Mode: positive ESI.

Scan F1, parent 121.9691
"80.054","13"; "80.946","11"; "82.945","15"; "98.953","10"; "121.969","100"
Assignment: Reads as inorganic or metal-containing ion. Confidence 0.80. Elutes at 7.2 min.

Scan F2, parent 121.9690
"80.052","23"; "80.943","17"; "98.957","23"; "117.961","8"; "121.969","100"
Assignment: Reads as inorganic or metal-containing ion. Confidence 0.80. Elutes at 5.5 min.

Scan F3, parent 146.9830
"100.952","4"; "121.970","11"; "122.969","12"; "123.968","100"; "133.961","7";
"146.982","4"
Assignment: Best ion formula, uncertain: C4H4O4P+. May be an in-source fragment. Much of the strong signal is not assigned to this ion. Elutes at 5.8 min.

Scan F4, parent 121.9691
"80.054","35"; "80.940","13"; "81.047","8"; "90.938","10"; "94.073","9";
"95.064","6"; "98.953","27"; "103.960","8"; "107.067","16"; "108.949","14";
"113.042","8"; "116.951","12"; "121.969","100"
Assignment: Probably not a sample metabolite as such: iron adduct ion, FeC4H4N+. This scan alone may not settle the call. Confidence 0.94. Elutes at 6.7 min.

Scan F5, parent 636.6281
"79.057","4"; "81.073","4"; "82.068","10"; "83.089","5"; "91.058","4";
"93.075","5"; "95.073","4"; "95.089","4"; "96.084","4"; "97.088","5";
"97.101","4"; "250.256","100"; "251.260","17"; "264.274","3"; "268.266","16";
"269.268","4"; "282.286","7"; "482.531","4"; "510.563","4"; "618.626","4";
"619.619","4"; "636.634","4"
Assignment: Composition C41H82NO3+; not identified further. Much of the strong signal is not assigned to this ion. Elutes at 7.1 min.

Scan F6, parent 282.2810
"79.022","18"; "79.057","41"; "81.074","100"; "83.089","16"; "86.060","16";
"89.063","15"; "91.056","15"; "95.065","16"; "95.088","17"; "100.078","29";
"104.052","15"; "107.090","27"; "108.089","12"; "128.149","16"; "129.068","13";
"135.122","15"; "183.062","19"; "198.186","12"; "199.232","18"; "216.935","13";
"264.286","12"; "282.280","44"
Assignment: Best ion formula, uncertain: C18H36NO+. Much of the strong signal is not assigned to this ion. Elutes at 7.6 min.

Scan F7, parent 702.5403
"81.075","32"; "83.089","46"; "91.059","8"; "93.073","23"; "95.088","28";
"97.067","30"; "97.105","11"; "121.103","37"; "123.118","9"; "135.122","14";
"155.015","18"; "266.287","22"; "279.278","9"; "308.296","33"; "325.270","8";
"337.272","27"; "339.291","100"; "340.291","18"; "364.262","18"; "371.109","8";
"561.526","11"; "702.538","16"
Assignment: Probably PE O-34:2, C39H76NO7P, as [M+H]+. Confidence 0.74. Elutes at 6.2 min.
Peaks:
121.103 C9H13+
123.118 C9H15+
266.287 C18H36N+
308.296 C20H38NO+
337.272 C21H37O3+
339.291 C21H39O3+
561.526 C37H69O3+
702.538 precursor

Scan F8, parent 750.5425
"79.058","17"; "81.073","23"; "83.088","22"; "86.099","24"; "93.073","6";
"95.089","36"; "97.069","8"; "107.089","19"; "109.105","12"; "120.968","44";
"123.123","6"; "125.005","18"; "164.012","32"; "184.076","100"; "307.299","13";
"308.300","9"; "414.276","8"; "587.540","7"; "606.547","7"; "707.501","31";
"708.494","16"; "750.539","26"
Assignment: Best ion formula, uncertain: C43H77NO7P+. Likely class: Glycerophospholipids. Confidence 0.58. Elutes at 6.4 min.
Peaks:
120.968 C2H2O4P+
184.076 C12H10NO+
307.299 C21H39O+
414.276 C22H41NO4P+
587.540 C39H71O3+
606.547 C38H72NO4+
707.501 C41H72O7P+ loss of C2H5N
708.494 C40H71NO7P+ loss of C3H6
750.539 precursor

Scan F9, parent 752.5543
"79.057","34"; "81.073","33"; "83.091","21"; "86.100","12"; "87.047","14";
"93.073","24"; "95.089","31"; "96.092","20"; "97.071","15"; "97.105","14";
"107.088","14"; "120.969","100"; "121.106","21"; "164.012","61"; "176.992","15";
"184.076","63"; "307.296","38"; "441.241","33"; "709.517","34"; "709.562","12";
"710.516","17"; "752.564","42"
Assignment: Probably PE O-36:2, C41H80NO7P, as [M+Na]+. Confidence 0.74. Elutes at 7.1 min.
Peaks:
120.969 C2H2O4P+
176.992 C3H7NaO5P+
184.076 C12H10NO+
307.296 C19H40NaO+
441.241 C21H39NaO6P+
709.517 C39H75NaO7P+ loss of C2H5N
710.516 C38H74NNaO7P+ loss of C3H6
752.564 precursor

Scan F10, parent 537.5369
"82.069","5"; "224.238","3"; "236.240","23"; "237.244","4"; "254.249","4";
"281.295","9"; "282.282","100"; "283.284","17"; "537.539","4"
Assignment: [M+H]+ of C34H68N2O2; a weak lead is N-[2-(hexadecanoylamino)ethyl]hexadecanamide, CCCCCCCCCCCCCCCC(=O)NCCNC(=O)CCCCCCCCCCCCCCC or something close to it. Likely class: Fatty Acyls. Confidence 0.64. Elutes at 6.6 min.
Ranked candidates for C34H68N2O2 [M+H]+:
N-[2-(hexadecanoylamino)ethyl]hexadecanamide, CCCCCCCCCCCCCCCC(=O)NCCNC(=O)CCCCCCCCCCCCCCC 0.64
something else 0.36
Peaks:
254.249 C16H32NO+
281.295 C18H37N2+
282.282 C18H36NO+
537.539 precursor

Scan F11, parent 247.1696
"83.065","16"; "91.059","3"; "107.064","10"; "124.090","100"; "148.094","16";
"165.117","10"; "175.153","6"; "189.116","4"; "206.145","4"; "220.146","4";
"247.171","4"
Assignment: Best ion formula, uncertain: C16H23O2+. This scan alone may not settle the call. Confidence 0.72. Elutes at 6.7 min.

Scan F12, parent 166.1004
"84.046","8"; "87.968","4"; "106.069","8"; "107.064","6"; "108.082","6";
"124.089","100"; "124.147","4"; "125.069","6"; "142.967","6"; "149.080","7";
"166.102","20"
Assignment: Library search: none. Formula: undetermined. Neutral losses: C2H2O to 124.089. Elutes at 5.8 min.

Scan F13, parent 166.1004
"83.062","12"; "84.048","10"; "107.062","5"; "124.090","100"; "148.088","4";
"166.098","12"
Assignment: Likely formula C8H11N3O ([M+H]+, ion C8H12N3O+). Much of the strong signal is not assigned to this ion. Elutes at 7.4 min.

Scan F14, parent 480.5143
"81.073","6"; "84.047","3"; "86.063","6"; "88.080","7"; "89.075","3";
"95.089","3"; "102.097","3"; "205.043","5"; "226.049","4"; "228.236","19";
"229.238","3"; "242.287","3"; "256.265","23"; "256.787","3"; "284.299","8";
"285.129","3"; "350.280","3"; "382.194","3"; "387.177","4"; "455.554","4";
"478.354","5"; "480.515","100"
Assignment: Likely formula C32H65NO ([M+H]+, ion C32H66NO+). Elutes at 7.7 min.

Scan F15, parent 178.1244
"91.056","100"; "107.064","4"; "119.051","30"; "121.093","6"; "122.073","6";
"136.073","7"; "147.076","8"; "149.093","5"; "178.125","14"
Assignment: Best ion formula, uncertain: C8H20NOS+. This scan alone may not settle the call. Confidence 0.77. Elutes at 7.1 min.
Peaks:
91.056 C4H11S+ loss of C4H9NO
178.125 precursor

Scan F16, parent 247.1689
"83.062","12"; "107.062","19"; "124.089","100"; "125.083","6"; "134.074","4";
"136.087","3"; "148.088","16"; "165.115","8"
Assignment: Best ion formula, uncertain: C12H19N6+. Much of the strong signal is not assigned to this ion. Elutes at 6.2 min.

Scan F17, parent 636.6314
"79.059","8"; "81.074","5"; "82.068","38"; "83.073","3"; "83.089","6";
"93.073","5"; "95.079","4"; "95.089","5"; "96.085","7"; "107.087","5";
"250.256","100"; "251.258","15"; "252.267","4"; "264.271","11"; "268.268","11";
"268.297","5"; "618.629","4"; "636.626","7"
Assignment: Likely formula C41H81NO3 ([M+H]+, ion C41H82NO3+). Confidence 0.88. Elutes at 7.7 min.
Peaks:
107.087 C8H11+
250.256 C17H32N+
264.271 C18H34N+
636.626 precursor

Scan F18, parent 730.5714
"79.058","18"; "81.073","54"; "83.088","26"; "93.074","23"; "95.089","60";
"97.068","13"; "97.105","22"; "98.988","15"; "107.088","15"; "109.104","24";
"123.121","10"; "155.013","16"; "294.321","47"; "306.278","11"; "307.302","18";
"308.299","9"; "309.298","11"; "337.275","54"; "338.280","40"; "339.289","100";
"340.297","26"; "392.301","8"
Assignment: Composition C41H81NO7P+; not identified further. This scan alone may not settle the call. Much of the strong signal is not assigned to this ion. Elutes at 7.7 min.

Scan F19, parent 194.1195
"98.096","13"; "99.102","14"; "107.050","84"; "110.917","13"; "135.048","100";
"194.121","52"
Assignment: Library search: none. Formula: undetermined. Neutral losses: C3H9N to 135.048. Elutes at 6.9 min.

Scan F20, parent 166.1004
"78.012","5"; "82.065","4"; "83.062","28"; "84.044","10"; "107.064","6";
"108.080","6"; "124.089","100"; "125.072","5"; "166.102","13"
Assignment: Likely formula C8H11N3O ([M+H]+, ion C8H12N3O+). Elutes at 6.4 min.

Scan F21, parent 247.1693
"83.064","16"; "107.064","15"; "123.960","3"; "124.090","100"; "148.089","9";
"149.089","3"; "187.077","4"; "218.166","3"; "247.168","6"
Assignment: The ion at 124.090 would be the monomer if this is a proton-bound dimer. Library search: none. Candidate ion formulas, none certain: C16H23O2+ (score 0.48, explains 40%). Elutes at 7.3 min.

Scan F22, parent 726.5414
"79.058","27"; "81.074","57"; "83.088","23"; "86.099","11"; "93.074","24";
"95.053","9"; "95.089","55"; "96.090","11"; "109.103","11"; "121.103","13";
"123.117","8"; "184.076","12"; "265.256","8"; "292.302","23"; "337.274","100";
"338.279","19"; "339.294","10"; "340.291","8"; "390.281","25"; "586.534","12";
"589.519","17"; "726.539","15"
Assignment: Composition C41H77NO7P+; not identified further. Elutes at 5.8 min.

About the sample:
Species: Mus musculus
Instrument: maXis
Sample: material: ear tissue
Data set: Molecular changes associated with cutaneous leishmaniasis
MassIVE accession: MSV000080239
